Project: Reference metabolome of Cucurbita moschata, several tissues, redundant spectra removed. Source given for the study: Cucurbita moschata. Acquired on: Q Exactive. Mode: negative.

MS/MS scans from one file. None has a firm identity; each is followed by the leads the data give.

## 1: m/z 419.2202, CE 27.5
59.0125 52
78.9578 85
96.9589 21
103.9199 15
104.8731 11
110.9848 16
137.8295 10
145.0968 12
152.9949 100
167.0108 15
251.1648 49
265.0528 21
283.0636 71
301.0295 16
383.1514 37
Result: Tentative composition C20H36O7P-.

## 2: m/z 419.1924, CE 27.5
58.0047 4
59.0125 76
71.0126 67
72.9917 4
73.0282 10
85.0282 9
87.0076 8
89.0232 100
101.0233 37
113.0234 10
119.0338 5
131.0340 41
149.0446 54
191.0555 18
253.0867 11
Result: Tentative composition C19H31O10-. This spectrum alone may not be enough to confirm it.

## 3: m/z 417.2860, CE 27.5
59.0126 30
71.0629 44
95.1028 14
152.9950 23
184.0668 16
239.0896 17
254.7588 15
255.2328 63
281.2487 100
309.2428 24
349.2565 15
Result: Tentative composition C22H41O7-.

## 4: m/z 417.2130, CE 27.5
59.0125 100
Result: Tentative composition C20H33O9-.

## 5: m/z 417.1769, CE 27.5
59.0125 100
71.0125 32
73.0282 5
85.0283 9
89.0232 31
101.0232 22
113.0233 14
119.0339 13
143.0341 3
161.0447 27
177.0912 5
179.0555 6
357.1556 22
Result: Tentative composition C19H29O10-. This spectrum alone may not be enough to confirm it.

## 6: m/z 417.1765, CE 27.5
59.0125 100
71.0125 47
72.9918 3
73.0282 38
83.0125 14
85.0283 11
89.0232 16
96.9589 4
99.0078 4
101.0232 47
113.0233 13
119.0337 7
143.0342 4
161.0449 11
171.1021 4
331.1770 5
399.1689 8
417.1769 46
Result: Tentative composition C19H29O10-. This spectrum alone may not be enough to confirm it.

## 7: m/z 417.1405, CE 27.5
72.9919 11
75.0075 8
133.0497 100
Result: Ranked ion formulas (unconfirmed): C20H22FN4O3S- (70% of fragment height). If right, neutral C20H23FN4O3S, [M-H]-.

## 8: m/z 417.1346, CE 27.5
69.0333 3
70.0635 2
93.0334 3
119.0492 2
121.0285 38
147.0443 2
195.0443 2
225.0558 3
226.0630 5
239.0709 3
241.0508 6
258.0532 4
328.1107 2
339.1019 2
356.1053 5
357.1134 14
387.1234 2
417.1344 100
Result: The ion is C25H21O6-.

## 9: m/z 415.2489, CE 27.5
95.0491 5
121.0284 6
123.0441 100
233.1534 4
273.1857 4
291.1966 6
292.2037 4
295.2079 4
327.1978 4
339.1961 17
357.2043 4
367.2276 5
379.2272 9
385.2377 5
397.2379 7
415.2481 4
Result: The ion is C25H35O5-.

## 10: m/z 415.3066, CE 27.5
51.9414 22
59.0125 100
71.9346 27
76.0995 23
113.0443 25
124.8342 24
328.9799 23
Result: Tentative composition C23H43O6-.

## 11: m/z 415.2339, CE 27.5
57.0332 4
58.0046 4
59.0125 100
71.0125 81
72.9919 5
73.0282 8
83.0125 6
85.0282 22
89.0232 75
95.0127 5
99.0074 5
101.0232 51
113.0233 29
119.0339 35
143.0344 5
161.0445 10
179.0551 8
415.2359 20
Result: Tentative composition C21H35O8-. This spectrum alone may not be enough to confirm it.

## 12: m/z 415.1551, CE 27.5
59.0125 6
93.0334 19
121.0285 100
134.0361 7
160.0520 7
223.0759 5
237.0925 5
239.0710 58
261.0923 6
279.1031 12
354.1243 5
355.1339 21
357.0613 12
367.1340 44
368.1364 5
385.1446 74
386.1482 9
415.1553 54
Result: Tentative composition C26H23O5-.

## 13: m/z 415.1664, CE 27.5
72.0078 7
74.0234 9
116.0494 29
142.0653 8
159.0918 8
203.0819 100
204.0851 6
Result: Likely formula C25H24N2O4 ([M-H]-, ion C25H23N2O4-).

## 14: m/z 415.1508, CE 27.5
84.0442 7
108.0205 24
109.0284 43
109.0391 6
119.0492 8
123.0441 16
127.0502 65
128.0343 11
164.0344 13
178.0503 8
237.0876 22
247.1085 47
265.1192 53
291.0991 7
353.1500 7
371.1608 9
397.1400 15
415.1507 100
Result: Tentative composition C21H23N2O7-.

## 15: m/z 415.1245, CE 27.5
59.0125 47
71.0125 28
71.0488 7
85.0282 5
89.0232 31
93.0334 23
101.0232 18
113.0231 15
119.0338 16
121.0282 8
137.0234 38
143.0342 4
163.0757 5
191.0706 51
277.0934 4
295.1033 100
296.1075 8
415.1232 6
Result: Ranked ion formulas (unconfirmed): C20H20FN4O3S- (98% of fragment height). If right, neutral C20H21FN4O3S, [M-H]-. If C20H20FN4O3S-: assigned ions: 143.0342 C7H8FS-, 119.0338 C5H8FS-.

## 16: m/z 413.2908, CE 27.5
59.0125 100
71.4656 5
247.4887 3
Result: Likely formula C23H42O6 ([M-H]-, ion C23H41O6-).

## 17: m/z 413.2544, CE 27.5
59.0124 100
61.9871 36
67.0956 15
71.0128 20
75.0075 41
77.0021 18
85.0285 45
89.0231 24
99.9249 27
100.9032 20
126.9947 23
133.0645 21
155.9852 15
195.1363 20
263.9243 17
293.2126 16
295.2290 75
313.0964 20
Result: The ion is C22H37O7-.

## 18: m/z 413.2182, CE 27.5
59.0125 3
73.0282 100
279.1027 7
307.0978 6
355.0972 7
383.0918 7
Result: Tentative composition C21H33O8-.

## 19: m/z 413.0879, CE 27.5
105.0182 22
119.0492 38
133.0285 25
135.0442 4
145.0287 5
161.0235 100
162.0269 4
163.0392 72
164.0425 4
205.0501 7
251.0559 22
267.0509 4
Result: Ranked ion formulas (unconfirmed): C20H15F2N4O2S- (98% of fragment height). If right, neutral C20H16F2N4O2S, [M-H]-. If C20H15F2N4O2S-: fragment formulas: 251.0559 C13H12FO2S-, 105.0182 C4H6FS-.

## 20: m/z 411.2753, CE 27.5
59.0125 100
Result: Likely formula C23H40O6 ([M-H]-, ion C23H39O6-).

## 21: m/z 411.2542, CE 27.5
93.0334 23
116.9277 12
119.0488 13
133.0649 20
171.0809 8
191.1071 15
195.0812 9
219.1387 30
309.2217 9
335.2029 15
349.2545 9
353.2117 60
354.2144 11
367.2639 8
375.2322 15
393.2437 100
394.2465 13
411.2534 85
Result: The ion is C26H35O4-.

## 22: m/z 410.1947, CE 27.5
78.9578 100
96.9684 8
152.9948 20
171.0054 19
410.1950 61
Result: Likely formula C17H34NO8P ([M-H]-, ion C17H33NO8P-).

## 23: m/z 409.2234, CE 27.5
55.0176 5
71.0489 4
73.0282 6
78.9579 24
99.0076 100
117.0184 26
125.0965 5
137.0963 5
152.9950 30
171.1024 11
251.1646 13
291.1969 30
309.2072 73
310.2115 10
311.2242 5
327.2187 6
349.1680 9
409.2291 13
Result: The ion is C22H33O7-.

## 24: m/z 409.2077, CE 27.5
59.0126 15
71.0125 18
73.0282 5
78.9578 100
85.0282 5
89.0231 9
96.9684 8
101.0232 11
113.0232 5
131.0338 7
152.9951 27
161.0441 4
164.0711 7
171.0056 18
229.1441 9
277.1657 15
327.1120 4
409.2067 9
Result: Tentative composition C18H33O10-. This spectrum alone may not be enough to confirm it. Much of the strong signal is not assigned to this ion.

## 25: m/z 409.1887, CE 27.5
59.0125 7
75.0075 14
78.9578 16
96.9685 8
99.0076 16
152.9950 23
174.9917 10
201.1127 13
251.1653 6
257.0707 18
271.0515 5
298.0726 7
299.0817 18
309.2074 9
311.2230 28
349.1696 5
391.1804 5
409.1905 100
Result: Precursor loses H2O to 391.1804, C2H4O2 to 349.1696.
